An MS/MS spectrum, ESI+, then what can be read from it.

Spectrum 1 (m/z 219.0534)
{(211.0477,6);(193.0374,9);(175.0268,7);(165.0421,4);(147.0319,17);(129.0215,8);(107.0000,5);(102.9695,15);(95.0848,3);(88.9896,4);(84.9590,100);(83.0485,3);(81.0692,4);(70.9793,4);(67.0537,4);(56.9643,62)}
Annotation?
Reads as calcium adduct ion (CaC7H15O5+). Retention time: 386 s.

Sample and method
Organism or sample type: Homo sapiens
Acquired on: Orbitrap Fusion Lumos
Group: suite 2 material B
Method: C18 HSS T3, positive mode
Extract: cold ethanol protein precipitation
Material: plasma (NIST RM 8231 suite)
Dataset: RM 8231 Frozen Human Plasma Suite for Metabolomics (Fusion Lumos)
